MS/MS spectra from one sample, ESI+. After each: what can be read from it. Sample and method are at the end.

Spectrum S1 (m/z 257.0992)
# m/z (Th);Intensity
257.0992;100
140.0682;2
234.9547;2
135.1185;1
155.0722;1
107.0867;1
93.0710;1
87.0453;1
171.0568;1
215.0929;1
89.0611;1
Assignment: Tentative composition C10H18NaO6+. Another ion of the same compound would help confirm this. Eluted at 1.7 min.

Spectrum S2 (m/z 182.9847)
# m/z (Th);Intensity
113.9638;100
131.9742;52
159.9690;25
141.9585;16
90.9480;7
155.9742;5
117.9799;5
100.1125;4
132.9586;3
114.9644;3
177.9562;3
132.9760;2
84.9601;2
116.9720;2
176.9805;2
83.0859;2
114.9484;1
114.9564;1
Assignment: Likely inorganic or metal-containing ion. Confidence 0.80. Eluted at 1.8 min.

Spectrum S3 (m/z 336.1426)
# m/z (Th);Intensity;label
336.1426;100;precursor
291.1109;20;
214.0582;11;C9H9N3NaO2+
247.0848;4;C14H12N2NaO+ loss of C2H7N3O
319.1164;4;C16H16N4NaO2+ loss of NH3
221.0726;3;C14H9N2O+
188.0822;3;C10H10N3O+
233.0690;3;C13H10N2NaO+
177.0435;2;C10H6N2Na+
265.0999;2;
145.0755;2;C9H9N2+
251.0833;2;C15H11N2O2+ loss of CH8N3Na
291.0804;1;
292.1172;1;
133.0185;1;
215.0632;1;
203.0616;1;
207.0565;1;
100.0229;1;
Assignment: Tentative composition C16H19N5NaO2+. A better scan would help confirm this. Confidence 0.65. Eluted at 1.8 min.

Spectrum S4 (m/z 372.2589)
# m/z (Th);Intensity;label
140.0681;100;
89.0602;98;C4H9O2+
133.0859;86;
327.2009;65;C14H31O8+ loss of C2H7N
177.1145;15;C11H15NO+•
87.0452;9;C4H7O2+
103.0398;8;C4H7O3+
134.0907;5;
369.3041;4;
86.0975;4;
90.0637;3;
Assignment: C16H38NO8+; most likely C16H34O8 as [M+NH4]+. No structure assigned. A better scan would help confirm this. Confidence 0.87. Eluted at 1.8 min.
Structure candidates for C16H34O8 [M+NH4]+, most likely first: CCOCCOCCOCCOCCOCCOCCOCCO, p=16%; none of these, p=84%

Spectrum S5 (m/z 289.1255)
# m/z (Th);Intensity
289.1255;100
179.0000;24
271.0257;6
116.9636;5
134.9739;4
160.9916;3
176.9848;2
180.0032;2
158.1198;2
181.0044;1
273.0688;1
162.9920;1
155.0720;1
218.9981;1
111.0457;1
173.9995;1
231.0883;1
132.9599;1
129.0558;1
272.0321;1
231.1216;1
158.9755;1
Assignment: Tentative composition C11H22NaO7+. Another ion of the same compound would help confirm this. Eluted at 1.8 min.

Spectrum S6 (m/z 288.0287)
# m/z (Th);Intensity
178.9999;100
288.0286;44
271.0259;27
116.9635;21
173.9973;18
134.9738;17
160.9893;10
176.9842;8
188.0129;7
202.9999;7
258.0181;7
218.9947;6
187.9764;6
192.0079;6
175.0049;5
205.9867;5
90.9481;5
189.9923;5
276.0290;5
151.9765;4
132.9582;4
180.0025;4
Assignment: Likely iron adduct ion: FeC10H16O6+. Confidence 0.79. Eluted at 1.8 min.

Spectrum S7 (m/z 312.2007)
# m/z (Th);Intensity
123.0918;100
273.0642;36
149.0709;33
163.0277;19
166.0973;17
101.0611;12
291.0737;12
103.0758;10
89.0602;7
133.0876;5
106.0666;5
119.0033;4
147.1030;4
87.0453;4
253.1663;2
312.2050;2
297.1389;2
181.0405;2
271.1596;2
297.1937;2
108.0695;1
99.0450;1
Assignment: By mass alone: 123.0918 C7H11N2+, 101.0611 C5H9O2+, 89.0602 C4H9O2+. Eluted at 1.8 min.

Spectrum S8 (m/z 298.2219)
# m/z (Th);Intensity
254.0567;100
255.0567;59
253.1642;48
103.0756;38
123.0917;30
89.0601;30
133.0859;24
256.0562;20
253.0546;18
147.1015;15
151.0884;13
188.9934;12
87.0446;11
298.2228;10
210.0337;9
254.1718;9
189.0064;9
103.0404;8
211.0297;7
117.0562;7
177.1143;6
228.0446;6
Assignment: Tentative composition C13H32NO6+. A better scan would help confirm this. Some main peaks are unassigned, so the spectrum may be mixed. Eluted at 1.9 min.

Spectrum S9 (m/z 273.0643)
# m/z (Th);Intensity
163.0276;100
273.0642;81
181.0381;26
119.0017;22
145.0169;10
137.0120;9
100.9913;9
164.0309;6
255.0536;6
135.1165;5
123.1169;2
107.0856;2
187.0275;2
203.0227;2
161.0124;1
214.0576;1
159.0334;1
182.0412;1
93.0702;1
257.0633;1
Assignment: Ranked ion formulas (unconfirmed): C9H13N4O4S+, score 0.11. Eluted at 1.9 min.

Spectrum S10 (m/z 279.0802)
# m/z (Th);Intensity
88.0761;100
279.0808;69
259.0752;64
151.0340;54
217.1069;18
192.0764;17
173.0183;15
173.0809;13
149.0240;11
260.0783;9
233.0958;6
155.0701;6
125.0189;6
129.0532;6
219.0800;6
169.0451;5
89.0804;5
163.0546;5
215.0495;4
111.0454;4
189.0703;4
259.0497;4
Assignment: Neutral losses: HF to 259.0752. By mass alone: 88.0761 C4H10NO+. Eluted at 1.9 min.

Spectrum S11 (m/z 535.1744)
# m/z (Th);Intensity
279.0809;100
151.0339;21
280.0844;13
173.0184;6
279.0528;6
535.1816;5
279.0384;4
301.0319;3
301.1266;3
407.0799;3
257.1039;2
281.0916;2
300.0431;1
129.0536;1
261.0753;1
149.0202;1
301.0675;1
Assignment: Ranked ion formulas (unconfirmed): C25H31N2O9S+, score 0.09. Eluted at 1.9 min.

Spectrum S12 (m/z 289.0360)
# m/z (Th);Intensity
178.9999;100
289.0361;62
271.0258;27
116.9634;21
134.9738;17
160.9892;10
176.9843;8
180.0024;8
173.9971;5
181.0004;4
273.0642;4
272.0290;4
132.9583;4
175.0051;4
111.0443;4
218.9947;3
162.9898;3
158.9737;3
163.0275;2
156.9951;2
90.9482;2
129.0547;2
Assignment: Likely metal adduct ion. Confidence 0.61. Eluted at 1.9 min.

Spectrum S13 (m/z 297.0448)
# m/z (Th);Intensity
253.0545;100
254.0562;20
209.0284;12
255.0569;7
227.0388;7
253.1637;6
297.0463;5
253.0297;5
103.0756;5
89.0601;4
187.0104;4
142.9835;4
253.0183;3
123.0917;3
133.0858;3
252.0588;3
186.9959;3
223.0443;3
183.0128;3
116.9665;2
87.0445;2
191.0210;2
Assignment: Neutral losses: CO2 to 253.0545. Ranked ion formulas (unconfirmed): C9H13O11+, score 0.86. The first would be C9H12O11 as [M+H]+. Assuming C9H13O11+: fragment formulas: 253.0545 C8H13O9+, 227.0388 C6H11O9+, 209.0284 C6H9O8+, 103.0756 C5H11O2+. Eluted at 1.9 min.

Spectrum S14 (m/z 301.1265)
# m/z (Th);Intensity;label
301.1263;100;precursor
214.0585;37;C9H9N3NaO2+ loss of C4H9NO
215.0626;4;
123.0932;4;
190.9932;2;
103.0763;2;C5H11O2+
155.0713;1;
284.0397;1;
102.0924;1;
232.0706;1;
89.0607;1;
124.0963;1;
123.0850;1;
257.0588;1;
137.1079;1;
283.1791;1;
256.0566;1;
173.9996;1;
133.0875;1;
87.0452;1;
Assignment: C13H18N4NaO3+; most likely C13H18N4O3 as [M+Na]+. No structure assigned. Another ion of the same compound would help confirm this. Confidence 0.81. Eluted at 1.9 min.

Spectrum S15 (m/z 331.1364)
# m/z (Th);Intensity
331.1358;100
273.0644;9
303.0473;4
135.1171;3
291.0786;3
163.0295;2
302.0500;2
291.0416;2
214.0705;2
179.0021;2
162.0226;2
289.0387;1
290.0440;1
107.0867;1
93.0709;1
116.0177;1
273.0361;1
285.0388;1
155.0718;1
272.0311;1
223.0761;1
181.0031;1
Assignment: Tentative composition C13H24NaO8+. Another ion of the same compound would help confirm this. Eluted at 1.9 min.

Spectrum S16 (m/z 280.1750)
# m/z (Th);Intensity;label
88.0762;100;
192.0765;20;
89.0601;15;C4H9O2+
89.0794;10;
217.1066;6;C10H17O5+ loss of C2H9NO
193.0823;6;
133.0858;6;
151.0340;5;
177.1123;5;C8H17O4+
259.0754;5;
219.0762;4;
173.0809;4;
262.1186;3;
149.0233;3;
260.0790;3;
107.0705;3;
173.0207;2;
114.0562;2;
149.0729;2;
87.0452;2;
237.0902;2;
175.0520;2;
Assignment: Tentative composition C12H26NO6+. A better scan would help confirm this. Confidence 0.73. Eluted at 1.9 min.

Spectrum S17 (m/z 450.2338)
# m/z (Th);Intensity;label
155.0701;100;
433.2062;75;C20H33O10+ loss of NH3
434.2099;20;
173.0809;20;
217.1066;16;C10H17O5+
111.0444;11;C6H7O2+
389.1793;9;C18H29O9+ loss of C2H7NO
156.0758;8;
83.0504;5;C5H7O+
127.0769;4;
345.1604;2;
174.0860;2;
129.0557;2;
83.0866;2;
435.2190;2;
390.1872;1;
218.1124;1;
261.1359;1;
199.0976;1;
101.0608;1;
113.0608;1;
Assignment: Likely 1,4,7,14,17,20-hexaoxacyclohexacosane-8,13,21,26-tetrone, O=C1CCCCC(=O)OCCOCCOC(=O)CCCCC(=O)OCCOCCO1 (C20H32O10, [M+NH4]+). Confidence 0.74. Eluted at 2.0 min.
Structure candidates for C20H32O10 [M+NH4]+, most likely first: 1,4,7,14,17,20-hexaoxacyclohexacosane-8,13,21,26-tetrone, O=C1CCCCC(=O)OCCOCCOC(=O)CCCCC(=O)OCCOCCO1, p=74%; none of these, p=26%

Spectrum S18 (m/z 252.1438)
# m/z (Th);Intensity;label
217.1068;100;C10H17O5+ loss of H2O + NH3
173.0807;95;
111.0442;41;C6H7O2+
155.0701;40;
101.0600;19;C5H9O2+
129.0546;17;C6H9O3+
163.0275;14;
218.1101;13;
89.0601;9;C4H9O2+
174.0840;9;
199.0962;8;C10H15O4+ loss of 2 H2O + NH3
83.0496;6;C5H7O+
107.0704;5;C4H11O3+
103.0756;5;C5H11O2+
147.0650;5;C6H11O4+
192.0764;4;
126.0437;4;
156.0735;3;
181.0380;3;
145.0170;3;
235.0822;3;
112.0476;2;
Assignment: [M+NH4]+ of C10H18O6; a weak lead is 6-[2-(2-hydroxyethoxy)ethoxy]-6-oxohexanoic acid, O=C(O)CCCCC(=O)OCCOCCO or something close to it. Confidence 0.52. Eluted at 2.0 min.
Structure candidates for C10H18O6 [M+NH4]+, most likely first: 6-[2-(2-hydroxyethoxy)ethoxy]-6-oxohexanoic acid, O=C(O)CCCCC(=O)OCCOCCO, p=41%; bis(2-hydroxyethyl) hexanedioate, O=C(CCCCC(=O)OCCO)OCCO, p=22%; bis(2-hydroxyethyl) 3-methylpentanedioate, CC(CC(=O)OCCO)CC(=O)OCCO, p=4%; none of these, p=33%

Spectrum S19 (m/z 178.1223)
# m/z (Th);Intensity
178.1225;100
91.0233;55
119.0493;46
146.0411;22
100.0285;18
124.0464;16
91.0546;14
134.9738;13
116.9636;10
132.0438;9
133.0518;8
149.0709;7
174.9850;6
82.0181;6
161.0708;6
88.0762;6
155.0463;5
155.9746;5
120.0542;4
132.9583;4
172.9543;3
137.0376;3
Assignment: The ion is C11H16NO+. A better scan would help confirm this. Eluted at 2.0 min.

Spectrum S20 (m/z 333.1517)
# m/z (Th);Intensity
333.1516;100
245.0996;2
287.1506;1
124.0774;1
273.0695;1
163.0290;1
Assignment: Tentative composition C13H26NaO8+. A better scan would help confirm this. Eluted at 2.0 min.

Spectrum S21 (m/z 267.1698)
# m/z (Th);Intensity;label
167.0814;100;C8H11N2O2+
149.0708;40;C8H9N2O+
83.0860;32;C6H11+
168.0849;11;
89.0601;4;
195.1227;4;
106.0653;4;
150.0747;4;
124.0757;4;
123.0917;4;
193.0967;3;
117.0547;3;
249.1595;2;
223.1171;2;
84.0893;2;
103.0757;2;
169.0979;2;
133.0860;2;
87.0445;2;
121.0765;1;
Assignment: Tentative composition C14H23N2O3+. Confidence 0.86. Eluted at 2.0 min.

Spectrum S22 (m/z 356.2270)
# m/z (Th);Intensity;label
89.0602;100;C4H9O2+
103.0756;89;C5H11O2+
133.0877;75;
123.0932;46;
297.1901;46;C13H29O7+ loss of C2H5NO
101.0601;31;C5H9O2+
283.1742;30;C12H27O7+ loss of C3H7NO
147.1035;24;
87.0453;20;C4H7O2+
103.0405;20;
177.1143;20;C11H15NO+•
117.0557;7;C5H9O3+
311.1739;6;
99.0452;5;C5H7O2+
341.2212;5;
167.1198;5;
205.1116;5;
149.0722;4;
255.1374;4;
284.1831;4;
334.9760;4;
Assignment: Tentative composition C15H34NO8+. The call may need more than this one scan. Confidence 0.63. Eluted at 2.0 min.

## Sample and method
Species: Homo sapiens
Acquired on: Q Exactive
Preparation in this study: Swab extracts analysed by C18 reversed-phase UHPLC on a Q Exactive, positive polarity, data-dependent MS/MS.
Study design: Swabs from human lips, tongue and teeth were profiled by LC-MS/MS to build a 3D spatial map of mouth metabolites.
Method: C18 RP-UHPLC, Q Exactive, positive mode
Material: mouth swab
Project: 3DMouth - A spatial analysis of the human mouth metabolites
Tags: Human, Swab, Mouth, Teeth
Repository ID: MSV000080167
